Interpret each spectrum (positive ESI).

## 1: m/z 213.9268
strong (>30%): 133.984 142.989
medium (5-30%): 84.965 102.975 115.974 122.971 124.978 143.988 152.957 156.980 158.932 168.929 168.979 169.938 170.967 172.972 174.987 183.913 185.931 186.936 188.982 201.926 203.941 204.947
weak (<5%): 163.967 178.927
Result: Likely inorganic or metal-containing ion. Elutes at 0.1 min.

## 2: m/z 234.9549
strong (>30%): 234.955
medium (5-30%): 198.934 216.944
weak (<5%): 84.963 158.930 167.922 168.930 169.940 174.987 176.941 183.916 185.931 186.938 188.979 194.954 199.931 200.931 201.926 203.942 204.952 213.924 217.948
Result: Likely inorganic or metal-containing ion. Elutes at 0.6 min.

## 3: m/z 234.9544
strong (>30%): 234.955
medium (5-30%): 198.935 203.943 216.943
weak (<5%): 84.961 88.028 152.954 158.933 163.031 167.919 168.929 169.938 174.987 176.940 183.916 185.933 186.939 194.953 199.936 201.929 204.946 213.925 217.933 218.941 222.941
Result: Likely inorganic or metal-containing ion. Elutes at 0.0 min.

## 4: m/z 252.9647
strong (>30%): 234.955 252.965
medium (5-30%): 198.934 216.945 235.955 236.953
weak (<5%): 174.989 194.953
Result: Likely inorganic or metal-containing ion. Elutes at 0.0 min.

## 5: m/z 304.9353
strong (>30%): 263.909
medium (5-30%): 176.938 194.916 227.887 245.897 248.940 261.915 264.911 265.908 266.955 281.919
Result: Likely inorganic or metal-containing ion. Elutes at 0.2 min.

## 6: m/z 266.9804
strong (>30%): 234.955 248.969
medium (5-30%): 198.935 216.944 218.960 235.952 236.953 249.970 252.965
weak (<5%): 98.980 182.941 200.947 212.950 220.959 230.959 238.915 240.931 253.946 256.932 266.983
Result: Likely inorganic or metal-containing ion. Elutes at 0.3 min.

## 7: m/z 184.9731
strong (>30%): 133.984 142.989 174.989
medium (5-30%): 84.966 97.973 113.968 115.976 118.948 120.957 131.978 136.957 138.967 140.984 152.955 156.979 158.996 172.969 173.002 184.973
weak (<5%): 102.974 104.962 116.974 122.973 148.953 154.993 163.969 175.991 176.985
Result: Likely inorganic or metal-containing ion. Elutes at 0.1 min.

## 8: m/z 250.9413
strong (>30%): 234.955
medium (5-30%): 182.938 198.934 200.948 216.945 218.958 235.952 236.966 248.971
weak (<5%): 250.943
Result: Likely inorganic or metal-containing ion. Elutes at 0.3 min.

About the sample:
Instrument: impact
Study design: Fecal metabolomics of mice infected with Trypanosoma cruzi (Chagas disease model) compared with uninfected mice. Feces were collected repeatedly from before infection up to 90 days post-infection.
Method: LC-MS C18 positive ESI, maXis Impact
Run type: blank
MassIVE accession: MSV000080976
